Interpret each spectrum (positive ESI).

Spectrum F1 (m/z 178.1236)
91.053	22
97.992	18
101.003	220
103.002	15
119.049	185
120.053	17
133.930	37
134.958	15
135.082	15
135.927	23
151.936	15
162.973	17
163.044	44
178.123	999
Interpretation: Ion formula probably C11H16NO+. This scan alone may not settle the call. RT = 744 s

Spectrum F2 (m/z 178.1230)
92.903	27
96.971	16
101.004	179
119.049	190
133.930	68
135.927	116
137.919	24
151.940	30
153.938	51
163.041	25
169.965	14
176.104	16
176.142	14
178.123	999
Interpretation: Ion formula probably C11H16NO+. This scan alone may not settle the call. RT = 841 s

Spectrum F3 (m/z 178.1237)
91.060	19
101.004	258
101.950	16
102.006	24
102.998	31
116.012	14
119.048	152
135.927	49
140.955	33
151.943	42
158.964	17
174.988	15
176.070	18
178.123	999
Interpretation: Ion formula probably C11H16NO+. RT = 806 s

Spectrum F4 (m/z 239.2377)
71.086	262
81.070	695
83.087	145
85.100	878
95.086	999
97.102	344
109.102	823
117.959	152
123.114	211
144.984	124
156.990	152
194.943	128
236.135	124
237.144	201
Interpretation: [M+H-H2O]+ of C16H32O2; a weak lead is Palmitic acid, CCCCCCCCCCCCCCCC(=O)O or something close to it. RT = 849 s.
Possible structures for C16H32O2 [M+H-H2O]+ (probability): Palmitic acid, CCCCCCCCCCCCCCCC(=O)O: 0.60; not listed: 0.40
Peaks: 71.086 C5H11+; 81.070 C6H9+; 85.100 C6H13+; 95.086 C7H11+; 97.102 C7H13+; 109.102 C8H13+

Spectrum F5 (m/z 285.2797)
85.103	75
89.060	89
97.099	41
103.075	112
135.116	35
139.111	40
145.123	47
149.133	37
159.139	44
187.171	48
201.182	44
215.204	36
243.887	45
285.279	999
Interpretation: Composition C18H37O2+; not identified further. RT = 917 s

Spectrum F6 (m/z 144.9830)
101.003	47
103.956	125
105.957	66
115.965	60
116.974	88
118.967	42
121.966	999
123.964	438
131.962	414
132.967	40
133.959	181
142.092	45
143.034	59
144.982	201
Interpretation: Likely inorganic or metal-containing ion. RT = 901 s

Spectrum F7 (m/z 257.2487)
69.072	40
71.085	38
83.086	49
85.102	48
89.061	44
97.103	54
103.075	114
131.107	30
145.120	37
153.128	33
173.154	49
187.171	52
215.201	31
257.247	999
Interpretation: Ion C16H33O2+, likely [M+H]+ of C16H32O2; structure open. RT = 849 s

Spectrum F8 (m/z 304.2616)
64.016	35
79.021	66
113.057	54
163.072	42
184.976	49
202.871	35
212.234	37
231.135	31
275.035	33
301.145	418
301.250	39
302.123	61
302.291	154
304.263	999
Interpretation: Composition C18H35NNaO+; not identified further. This ion alone may not settle the call. RT = 812 s

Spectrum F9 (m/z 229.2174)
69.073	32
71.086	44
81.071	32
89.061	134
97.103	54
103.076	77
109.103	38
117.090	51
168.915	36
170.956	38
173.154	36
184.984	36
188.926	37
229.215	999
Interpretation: Composition C14H29O2+; not identified further. RT = 772 s

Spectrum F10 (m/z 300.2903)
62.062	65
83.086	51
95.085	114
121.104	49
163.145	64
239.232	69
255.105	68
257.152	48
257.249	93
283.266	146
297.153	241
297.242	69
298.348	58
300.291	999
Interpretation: Composition C18H38NO2+; not identified further. RT = 757 s

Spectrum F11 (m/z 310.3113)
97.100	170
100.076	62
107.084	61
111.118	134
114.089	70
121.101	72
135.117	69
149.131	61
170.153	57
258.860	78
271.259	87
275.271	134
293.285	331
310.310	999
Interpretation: Tentatively the lipid FA 20:1 amide (C20H39NO, [M+H]+). RT = 885 s

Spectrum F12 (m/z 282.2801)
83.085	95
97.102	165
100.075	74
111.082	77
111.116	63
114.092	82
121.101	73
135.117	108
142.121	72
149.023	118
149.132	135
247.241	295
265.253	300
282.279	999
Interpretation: Tentatively the lipid FA 18:1 amide (C18H35NO, [M+H]+). RT = 822 s.
Peaks: 83.085 C6H11+; 97.102 C7H13+; 100.075 C5H10NO+; 111.082 C7H11O+; 111.116 C8H15+; 114.092 C6H12NO+; 121.101 C9H13+; 135.117 C10H15+; 149.132 C11H17+; 247.241 C18H31+; 265.253 C18H33O+; 282.279 C18H36NO+ (precursor)

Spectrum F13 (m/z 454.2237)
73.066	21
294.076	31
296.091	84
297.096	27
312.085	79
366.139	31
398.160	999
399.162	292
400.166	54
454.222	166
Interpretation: Ion formula probably C26H32NO6+. RT = 740 s.
Peaks: 296.091 C17H14NO4+; 398.160 C22H24NO6+; 454.222 C26H32NO6+ (precursor)

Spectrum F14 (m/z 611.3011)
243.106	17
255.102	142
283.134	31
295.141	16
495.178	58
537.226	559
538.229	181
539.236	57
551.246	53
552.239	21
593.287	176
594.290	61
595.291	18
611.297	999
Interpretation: Tentative formulas, best first: C30H47N2O9S+, score 0.35. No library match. RT = 817 s

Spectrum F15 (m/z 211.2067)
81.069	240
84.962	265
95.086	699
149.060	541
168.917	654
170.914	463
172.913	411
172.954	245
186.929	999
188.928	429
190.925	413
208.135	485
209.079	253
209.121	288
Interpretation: Ion formula probably C14H27O+. This scan alone may not settle the call. Much of the strong signal is not assigned to this ion. RT = 773 s

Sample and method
Mass spectrometer: Maxis II HD Bruker q-TOF
Material: NIH natural products library plate 15
Method: filtering window 7 Da
Data set: Filtering window from 0.5 to 10 Da - NIH natural products plate 15
